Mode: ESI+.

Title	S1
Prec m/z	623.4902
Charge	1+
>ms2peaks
m/z 137.060: 100 C8H9O2+
m/z 473.436: 76 C32H57O2+
m/z 161.060: 38 C10H9O2+
m/z 539.448: 24 C36H59O3+ loss of CH8O4
m/z 233.081: 23 C13H13O4+
m/z 497.435: 16 C34H57O2+
m/z 151.075: 14 C9H11O2+
m/z 115.087: 13
m/z 203.070: 12 C12H11O3+
m/z 175.076: 10 C11H11O2+
m/z 569.455: 10 C37H61O4+ loss of 3 H2O
m/z 125.060: 8 C7H9O2+
m/z 97.102: 6 C7H13+
m/z 551.441: 6
m/z 244.263: 6
m/z 81.034: 6 C5H5O+
m/z 349.813: 6
m/z 576.095: 6
m/z 157.118: 5
m/z 385.047: 5
m/z 548.422: 5
m/z 135.082: 5
$$$$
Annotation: Likely formula C37H66O7 ([M+H]+, ion C37H67O7+). Confidence 0.75. Eluted at 572 s.

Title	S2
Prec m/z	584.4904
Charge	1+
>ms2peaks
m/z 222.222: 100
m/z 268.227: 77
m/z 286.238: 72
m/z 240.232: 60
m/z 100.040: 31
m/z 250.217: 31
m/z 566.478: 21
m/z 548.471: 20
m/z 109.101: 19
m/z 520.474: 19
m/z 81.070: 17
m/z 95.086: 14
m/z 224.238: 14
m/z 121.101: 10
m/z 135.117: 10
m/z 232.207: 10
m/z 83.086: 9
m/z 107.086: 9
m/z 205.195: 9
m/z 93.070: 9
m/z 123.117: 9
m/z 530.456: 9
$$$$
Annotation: Losses from the precursor: H2O to 566.478, 2 H2O to 548.471, CH2O2 + H2O to 520.474. Tentative formulas, best first: C34H66NO6+ 0.84. The first would be C34H65NO6 as [M+H]+. If C34H66NO6+: fragments: 566.478 C34H64NO5+, 530.456 C34H60NO3+, 520.474 C33H62NO3+, 286.238 C16H32NO3+, 268.227 C16H30NO2+, 250.217 C16H28NO+, 240.232 C15H30NO+, 232.207 C16H26N+, 224.238 C15H30N+, 222.222 C15H28N+, 205.195 C15H25+, 135.117 C10H15+, 123.117 C9H15+, 121.101 C9H13+, 109.101 C8H13+, 107.086 C8H11+, 100.040 C4H6NO2+, 95.086 C7H11+, 93.070 C7H9+, 83.086 C6H11+, 81.070 C6H9+. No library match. Eluted at 573 s.

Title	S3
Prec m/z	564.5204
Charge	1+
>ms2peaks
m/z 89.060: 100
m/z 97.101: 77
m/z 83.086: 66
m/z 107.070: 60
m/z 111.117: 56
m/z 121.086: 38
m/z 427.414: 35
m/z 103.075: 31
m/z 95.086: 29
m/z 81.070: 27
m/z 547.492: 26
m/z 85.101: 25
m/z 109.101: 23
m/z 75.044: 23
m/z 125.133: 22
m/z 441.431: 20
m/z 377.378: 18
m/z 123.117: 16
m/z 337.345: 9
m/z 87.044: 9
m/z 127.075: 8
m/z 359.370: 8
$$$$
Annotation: Losses from the precursor: NH3 to 547.492. Small ions: 127.075 C7H11O2+, 125.133 C9H17+, 123.117 C9H15+, 121.086 C5H13O3+, 111.117 C8H15+, 109.101 C8H13+, 107.070 C4H11O3+, 103.075 C5H11O2+, 97.101 C7H13+, 95.086 C7H11+, 89.060 C4H9O2+, 87.044 C4H7O2+, 85.101 C6H13+, 83.086 C6H11+, 81.070 C6H9+, 75.044 C3H7O2+. Commonly read as 89.060 (polyethylene glycol unit), though other structures fit. No confident formula. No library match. Eluted at 630 s.

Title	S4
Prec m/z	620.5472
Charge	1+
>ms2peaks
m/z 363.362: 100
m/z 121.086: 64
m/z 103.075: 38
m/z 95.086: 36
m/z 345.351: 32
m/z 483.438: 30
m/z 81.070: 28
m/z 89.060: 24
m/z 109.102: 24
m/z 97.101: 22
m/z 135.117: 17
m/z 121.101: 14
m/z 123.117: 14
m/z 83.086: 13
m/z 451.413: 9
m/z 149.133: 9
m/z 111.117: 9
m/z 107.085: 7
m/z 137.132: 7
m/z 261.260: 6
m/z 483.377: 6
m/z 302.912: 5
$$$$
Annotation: Small ions: 149.133 C11H17+, 137.132 C10H17+, 135.117 C10H15+, 123.117 C9H15+, 121.101 C9H13+, 121.086 C5H13O3+, 111.117 C8H15+, 109.102 C8H13+, 107.085 C8H11+, 103.075 C5H11O2+, 97.101 C7H13+, 95.086 C7H11+, 89.060 C4H9O2+, 83.086 C6H11+, 81.070 C6H9+. Commonly read as 89.060 (polyethylene glycol unit), though other structures fit. No confident formula. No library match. Eluted at 630 s.

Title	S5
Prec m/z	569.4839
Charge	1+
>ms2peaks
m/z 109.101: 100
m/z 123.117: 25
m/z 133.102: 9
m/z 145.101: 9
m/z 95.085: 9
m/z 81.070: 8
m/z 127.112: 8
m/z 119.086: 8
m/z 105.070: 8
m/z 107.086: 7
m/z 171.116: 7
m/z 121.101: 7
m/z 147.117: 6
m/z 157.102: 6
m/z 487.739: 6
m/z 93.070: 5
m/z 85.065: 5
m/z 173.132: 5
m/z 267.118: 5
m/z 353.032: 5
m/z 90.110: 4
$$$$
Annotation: Small ions: 171.116 C13H15+, 157.102 C12H13+, 147.117 C11H15+, 145.101 C11H13+, 133.102 C10H13+, 123.117 C9H15+, 121.101 C9H13+, 119.086 C9H11+, 109.101 C8H13+, 107.086 C8H11+, 105.070 C8H9+, 95.085 C7H11+, 93.070 C7H9+, 81.070 C6H9+. No confident formula. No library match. Eluted at 634 s.

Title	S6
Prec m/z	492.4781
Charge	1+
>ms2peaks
m/z 236.237: 100 C16H30N+
m/z 264.269: 25 C18H34N+
m/z 254.247: 11 C16H32NO+
m/z 224.237: 7 C15H30N+
m/z 82.065: 5 C5H8N+
m/z 282.280: 3
m/z 492.479: 3 precursor
m/z 252.268: 2
m/z 208.206: 2
$$$$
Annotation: Tentatively the lipid Cer 32:1;O2 (C32H63NO3, [M+H-H2O]+). Confidence 0.60. Eluted at 643 s.

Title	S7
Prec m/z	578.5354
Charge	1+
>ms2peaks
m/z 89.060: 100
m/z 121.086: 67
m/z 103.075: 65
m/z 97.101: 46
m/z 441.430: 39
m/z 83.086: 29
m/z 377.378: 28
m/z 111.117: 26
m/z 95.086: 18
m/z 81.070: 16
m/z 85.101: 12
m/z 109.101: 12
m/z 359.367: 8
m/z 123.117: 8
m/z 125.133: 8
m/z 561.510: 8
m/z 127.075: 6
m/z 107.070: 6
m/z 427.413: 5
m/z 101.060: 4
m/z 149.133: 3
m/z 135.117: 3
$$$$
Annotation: Small ions: 125.133 C9H17+, 123.117 C9H15+, 121.086 C5H13O3+, 111.117 C8H15+, 109.101 C8H13+, 107.070 C4H11O3+, 103.075 C5H11O2+, 97.101 C7H13+, 95.086 C7H11+, 89.060 C4H9O2+, 85.101 C6H13+, 83.086 C6H11+, 81.070 C6H9+. Commonly read as 89.060 (polyethylene glycol unit), though other structures fit. No confident formula. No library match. Eluted at 687 s.

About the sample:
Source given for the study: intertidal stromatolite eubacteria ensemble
Acquired on: Q Exactive
Preparation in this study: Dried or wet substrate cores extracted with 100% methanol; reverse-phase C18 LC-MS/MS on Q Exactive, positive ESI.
Sample: material: stromatolite substrate core; time: day 2; extract: methanol (100%); method: C18 reverse phase, positive ESI, Q Exactive; setting: Inflow of pool; core depth: top
Study: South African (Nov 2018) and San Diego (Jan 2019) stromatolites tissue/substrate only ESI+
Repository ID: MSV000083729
